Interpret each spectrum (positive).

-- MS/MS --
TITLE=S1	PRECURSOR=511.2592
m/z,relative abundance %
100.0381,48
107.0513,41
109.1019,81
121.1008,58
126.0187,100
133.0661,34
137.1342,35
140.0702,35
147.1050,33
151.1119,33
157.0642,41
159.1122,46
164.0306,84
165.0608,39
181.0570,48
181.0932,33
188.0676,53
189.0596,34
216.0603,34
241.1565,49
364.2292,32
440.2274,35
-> Small ions: 109.1019 C8H13+. No confident formula. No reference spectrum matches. Elutes at 25.6 min.

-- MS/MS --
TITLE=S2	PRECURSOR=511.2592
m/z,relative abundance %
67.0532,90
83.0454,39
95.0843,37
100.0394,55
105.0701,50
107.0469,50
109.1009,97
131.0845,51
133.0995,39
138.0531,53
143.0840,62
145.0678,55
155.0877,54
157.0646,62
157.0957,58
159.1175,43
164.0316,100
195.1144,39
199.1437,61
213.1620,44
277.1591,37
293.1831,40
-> No confident formula. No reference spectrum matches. Elutes at 25.7 min.

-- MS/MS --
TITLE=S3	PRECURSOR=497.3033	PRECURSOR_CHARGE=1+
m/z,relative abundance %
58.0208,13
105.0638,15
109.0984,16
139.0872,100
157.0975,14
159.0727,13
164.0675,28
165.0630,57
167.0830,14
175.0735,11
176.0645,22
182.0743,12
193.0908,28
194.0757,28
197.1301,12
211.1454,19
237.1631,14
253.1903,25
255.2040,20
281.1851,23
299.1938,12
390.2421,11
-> Small ions: 105.0638 C3H9N2O2+. No confident formula. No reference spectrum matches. Elutes at 25.7 min.

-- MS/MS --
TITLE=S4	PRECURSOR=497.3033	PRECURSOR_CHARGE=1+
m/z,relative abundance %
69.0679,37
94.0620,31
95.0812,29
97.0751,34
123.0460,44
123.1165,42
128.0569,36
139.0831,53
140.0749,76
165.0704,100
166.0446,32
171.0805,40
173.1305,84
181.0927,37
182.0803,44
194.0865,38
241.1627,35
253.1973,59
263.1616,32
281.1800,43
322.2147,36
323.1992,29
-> Small ions: 69.0679 C5H9+. No confident formula. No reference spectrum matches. Elutes at 25.7 min.

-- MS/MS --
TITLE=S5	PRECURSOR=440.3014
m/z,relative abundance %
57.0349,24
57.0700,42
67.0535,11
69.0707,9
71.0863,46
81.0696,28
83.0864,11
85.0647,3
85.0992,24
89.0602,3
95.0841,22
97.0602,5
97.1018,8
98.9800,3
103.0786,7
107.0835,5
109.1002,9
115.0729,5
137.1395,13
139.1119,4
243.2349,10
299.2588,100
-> Small ions: 71.0863 C5H11+, 57.0700 C4H9+, 57.0349 C3H5O+. Ranked ion formulas (unconfirmed): C24H42NO6+, score 0.60. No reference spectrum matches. Elutes at 25.7 min.

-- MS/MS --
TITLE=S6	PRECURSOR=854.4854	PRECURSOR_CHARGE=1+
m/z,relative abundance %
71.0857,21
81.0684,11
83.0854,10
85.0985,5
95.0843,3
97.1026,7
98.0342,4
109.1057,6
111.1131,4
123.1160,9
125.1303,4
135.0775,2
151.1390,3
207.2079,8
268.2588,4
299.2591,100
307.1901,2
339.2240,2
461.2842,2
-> Small ions: 97.1026 C7H13+, 83.0854 C6H11+, 71.0857 C5H11+. No confident formula. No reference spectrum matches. Elutes at 25.7 min.

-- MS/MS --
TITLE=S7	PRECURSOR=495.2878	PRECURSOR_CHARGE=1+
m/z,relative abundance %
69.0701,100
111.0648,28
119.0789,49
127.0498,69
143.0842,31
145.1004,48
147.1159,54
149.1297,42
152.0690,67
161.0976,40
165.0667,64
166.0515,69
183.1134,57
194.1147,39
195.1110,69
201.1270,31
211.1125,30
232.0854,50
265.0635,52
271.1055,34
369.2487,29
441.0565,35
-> Small ions: 111.0648 C4H7N4+, 69.0701 C5H9+. Ranked ion formulas (unconfirmed): C26H43N2O5S+, score 0.15. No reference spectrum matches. Elutes at 25.8 min.

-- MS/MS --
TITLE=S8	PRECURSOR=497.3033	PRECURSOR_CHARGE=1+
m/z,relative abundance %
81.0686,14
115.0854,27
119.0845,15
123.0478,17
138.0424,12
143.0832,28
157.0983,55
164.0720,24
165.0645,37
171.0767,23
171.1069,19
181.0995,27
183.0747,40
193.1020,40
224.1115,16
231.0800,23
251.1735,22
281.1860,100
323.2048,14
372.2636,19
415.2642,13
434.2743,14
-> Small ions: 115.0854 C5H11N2O+. No confident formula. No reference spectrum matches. Elutes at 25.9 min.

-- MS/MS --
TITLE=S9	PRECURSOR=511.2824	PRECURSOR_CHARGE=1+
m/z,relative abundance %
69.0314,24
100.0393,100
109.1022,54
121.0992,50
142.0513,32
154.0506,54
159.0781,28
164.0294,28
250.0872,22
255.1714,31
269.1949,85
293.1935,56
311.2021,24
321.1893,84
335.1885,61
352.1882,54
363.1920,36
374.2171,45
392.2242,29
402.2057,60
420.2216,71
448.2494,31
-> Mass differences fit C3H9NO2 to 420.2216. Small ions: 109.1022 C8H13+. No confident formula. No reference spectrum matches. Elutes at 25.9 min.

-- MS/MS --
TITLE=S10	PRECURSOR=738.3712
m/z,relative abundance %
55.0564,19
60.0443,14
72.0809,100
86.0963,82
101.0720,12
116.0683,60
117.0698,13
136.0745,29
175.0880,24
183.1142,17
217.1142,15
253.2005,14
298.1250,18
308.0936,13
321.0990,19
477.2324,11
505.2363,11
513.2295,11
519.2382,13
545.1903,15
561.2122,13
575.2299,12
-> Small ions: 86.0963 C5H12N+, 72.0809 C4H10N+, 60.0443 C2H6NO+. Commonly read as 86.0963 (leucine or isoleucine immonium), though other structures fit. No confident formula. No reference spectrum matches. Elutes at 25.9 min.

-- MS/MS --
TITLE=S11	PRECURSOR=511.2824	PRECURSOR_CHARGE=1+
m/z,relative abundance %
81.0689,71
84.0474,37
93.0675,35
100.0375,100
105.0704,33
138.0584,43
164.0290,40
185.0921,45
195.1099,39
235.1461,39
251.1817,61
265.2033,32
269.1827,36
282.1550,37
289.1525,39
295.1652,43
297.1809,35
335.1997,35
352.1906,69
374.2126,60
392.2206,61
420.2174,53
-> Mass differences fit C3H9NO2 to 420.2174. No confident formula. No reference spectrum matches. Elutes at 25.9 min.

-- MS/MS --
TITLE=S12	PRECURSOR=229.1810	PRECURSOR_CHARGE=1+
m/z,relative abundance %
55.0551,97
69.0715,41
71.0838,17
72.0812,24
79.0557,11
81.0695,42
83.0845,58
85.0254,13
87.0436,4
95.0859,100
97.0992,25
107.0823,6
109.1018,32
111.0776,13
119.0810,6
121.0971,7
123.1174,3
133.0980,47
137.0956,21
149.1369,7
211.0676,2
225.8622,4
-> Best ion formula, uncertain: C13H25O3+. Elutes at 26.1 min.

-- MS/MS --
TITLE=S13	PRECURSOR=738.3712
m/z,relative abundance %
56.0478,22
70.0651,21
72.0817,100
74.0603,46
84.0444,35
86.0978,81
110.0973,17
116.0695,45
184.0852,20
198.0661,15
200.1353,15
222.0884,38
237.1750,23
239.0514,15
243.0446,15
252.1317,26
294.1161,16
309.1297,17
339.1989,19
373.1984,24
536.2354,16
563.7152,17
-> Small ions: 86.0978 C5H12N+, 74.0603 C3H8NO+, 72.0817 C4H10N+. Commonly read as 86.0978 (leucine or isoleucine immonium), though other structures fit. No confident formula. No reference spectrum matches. Elutes at 26.1 min.

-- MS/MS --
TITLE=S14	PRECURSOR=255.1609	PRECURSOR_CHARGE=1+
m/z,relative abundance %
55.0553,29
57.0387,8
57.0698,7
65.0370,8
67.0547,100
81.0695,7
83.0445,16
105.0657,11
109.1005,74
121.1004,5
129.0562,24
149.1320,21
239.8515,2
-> Small ions: 67.0547 C5H7+, 57.0698 C4H9+, 55.0553 C4H7+. Ranked ion formulas (unconfirmed): C15H19N4+, score 0.62; C14H23O4+, score 0.36. The first would be C15H18N4 as [M+H]+. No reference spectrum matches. Elutes at 26.1 min.

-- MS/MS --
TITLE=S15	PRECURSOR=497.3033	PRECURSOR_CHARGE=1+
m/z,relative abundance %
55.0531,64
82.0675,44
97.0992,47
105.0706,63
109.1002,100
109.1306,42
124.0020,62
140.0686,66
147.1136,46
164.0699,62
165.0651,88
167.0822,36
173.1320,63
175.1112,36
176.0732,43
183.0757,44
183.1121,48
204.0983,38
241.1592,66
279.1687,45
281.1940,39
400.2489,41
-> Small ions: 97.0992 C7H13+, 55.0531 C4H7+. Ranked ion formulas (unconfirmed): C26H45N2O5S+, score 0.14. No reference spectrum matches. Elutes at 26.2 min.

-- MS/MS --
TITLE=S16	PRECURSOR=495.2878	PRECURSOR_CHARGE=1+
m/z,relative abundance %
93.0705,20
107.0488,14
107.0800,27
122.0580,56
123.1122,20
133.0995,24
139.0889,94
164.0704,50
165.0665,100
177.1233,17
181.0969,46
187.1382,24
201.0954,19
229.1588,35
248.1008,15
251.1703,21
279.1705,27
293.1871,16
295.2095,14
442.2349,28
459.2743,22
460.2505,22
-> Mass differences fit H2O + NH3 to 460.2505. Small ions: 107.0800 C3H11N2O2+, 93.0705 C7H9+. No confident formula. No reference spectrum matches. Elutes at 26.2 min.

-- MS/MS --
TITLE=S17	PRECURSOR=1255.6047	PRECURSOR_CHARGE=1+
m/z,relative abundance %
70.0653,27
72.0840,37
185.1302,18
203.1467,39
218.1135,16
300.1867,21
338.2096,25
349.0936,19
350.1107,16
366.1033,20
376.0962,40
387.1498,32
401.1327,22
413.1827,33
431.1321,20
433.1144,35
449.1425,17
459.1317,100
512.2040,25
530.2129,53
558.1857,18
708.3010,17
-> Small ions: 70.0653 C4H8N+. Commonly read as 70.0653 (proline immonium), though other structures fit. No confident formula. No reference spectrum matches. Elutes at 26.4 min.

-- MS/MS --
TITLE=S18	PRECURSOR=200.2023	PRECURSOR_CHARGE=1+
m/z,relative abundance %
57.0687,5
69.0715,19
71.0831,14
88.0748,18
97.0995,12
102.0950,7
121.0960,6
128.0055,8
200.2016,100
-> Likely formula C12H25NO ([M+H]+, ion C12H26NO+). Elutes at 26.5 min.
Structure candidates for C12H25NO [M+H]+, most likely first: 49% Dodecanamide, CCCCCCCCCCCC(N)=O | 51% not listed

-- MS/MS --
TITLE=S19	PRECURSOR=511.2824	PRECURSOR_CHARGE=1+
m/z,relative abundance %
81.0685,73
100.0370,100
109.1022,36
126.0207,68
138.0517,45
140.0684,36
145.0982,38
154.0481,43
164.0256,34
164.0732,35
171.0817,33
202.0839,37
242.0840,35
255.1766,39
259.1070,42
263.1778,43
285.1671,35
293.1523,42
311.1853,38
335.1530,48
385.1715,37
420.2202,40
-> Mass differences fit C3H9NO2 to 420.2202. Small ions: 109.1022 C8H13+. No confident formula. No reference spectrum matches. Elutes at 26.5 min.

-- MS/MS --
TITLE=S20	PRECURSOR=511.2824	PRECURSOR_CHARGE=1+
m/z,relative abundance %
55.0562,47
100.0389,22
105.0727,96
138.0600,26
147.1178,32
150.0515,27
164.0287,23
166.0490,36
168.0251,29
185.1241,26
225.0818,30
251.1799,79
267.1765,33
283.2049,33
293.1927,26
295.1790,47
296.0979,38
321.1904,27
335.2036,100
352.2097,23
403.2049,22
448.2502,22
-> Best ion formula, uncertain: C29H39N2O6+. This spectrum alone may not be enough to confirm it. Elutes at 26.5 min.

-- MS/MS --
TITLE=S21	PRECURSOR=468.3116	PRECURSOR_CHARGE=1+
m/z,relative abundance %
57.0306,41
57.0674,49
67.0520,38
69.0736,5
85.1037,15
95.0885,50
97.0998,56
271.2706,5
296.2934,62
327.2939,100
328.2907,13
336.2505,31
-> Mass differences fit C2H8NO4P to 327.2939. Composition C22H47NO7P+; not identified further. Much of the strong signal is not assigned to this ion. Elutes at 26.6 min.

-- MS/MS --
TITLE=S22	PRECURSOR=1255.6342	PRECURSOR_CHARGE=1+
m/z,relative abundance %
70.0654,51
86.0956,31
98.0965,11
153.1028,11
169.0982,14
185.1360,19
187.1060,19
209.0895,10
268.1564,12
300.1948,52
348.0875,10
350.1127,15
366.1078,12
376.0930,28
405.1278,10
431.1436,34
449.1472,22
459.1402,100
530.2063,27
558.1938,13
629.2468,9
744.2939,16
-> Tentatively Actinomycin D, Cc1c2oc3c(C)ccc(C(=O)NC4C(=O)NC(C(C)C)C(=O)N5CCCC5C(=O)N(C)CC(=O)N(C)C(C(C)C)C(=O)OC4C)c3nc-2c(C(=O)NC2C(=O)NC(C(C)C)C(=O)N3CCCC3C(=O)N(C)CC(=O)N(C)C(C(C)C)C(=O)OC2C)c(N)c1=O or a related isomer (C62H86N12O16, [M+H]+). Class: Peptidomimetics. Elutes at 26.6 min.
Structure candidates for C62H86N12O16 [M+H]+, most likely first: 63% Actinomycin D, Cc1c2oc3c(C)ccc(C(=O)NC4C(=O)NC(C(C)C)C(=O)N5CCCC5C(=O)N(C)CC(=O)N(C)C(C(C)C)C(=O)OC4C)c3nc-2c(C(=O)NC2C(=O)NC(C(C)C)C(=O)N3CCCC3C(=O)N(C)CC(=O)N(C)C(C(C)C)C(=O)OC2C)c(N)c1=O | 12% Cc1c2nc3c(C)ccc(C(=O)NC4C(=O)NC(C(C)C)C(=O)N5CCCC5C(=O)N(C)CC(=O)N(C)C(C(C)C)C(=O)OC4C)c3oc-2c(C(=O)NC2C(=O)NC(C(C)C)C(=O)N3CCCC3C(=O)N(C)CC(=O)N(C)C(C(C)C)C(=O)OC2C)c(=O)c1N | 6% Cc1c2oc3c(C)ccc(C(=O)OC(C)C4NC(=O)C(C(C)C)N(C)C(=O)CN(C)C(=O)C5CCCN5C(=O)C(C(C)C)NC4=O)c3nc-2c(C(=O)OC(C)C2NC(=O)C(C(C)C)N(C)C(=O)CN(C)C(=O)C3CCCN3C(=O)C(C(C)C)NC2=O)c(N)c1=O | 4% Actinomycin D-CD, CCC(C)C1NC(=O)C(NC(=O)c2cccc3oc4c(C)c(=O)c(N)c(C(=O)NC5C(=O)NC(C(C)C)C(=O)N6CCCC6C(=O)N(C)CC(=O)N(C)C(C(C)C)C(=O)OC5C)c-4nc23)C(C)OC(=O)C(C(C)C)N(C)C(=O)CN(C)C(=O)C2CCCN2C1=O | 15% not listed

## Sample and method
Source: Nocardia sp.
MS platform: 6530A Q-TOF LC/MS
Strain: CC227C
Latitude and longitude as deposited: 26.59 N, 102.03 W
Title: Mexican Actinobacterial Isolates
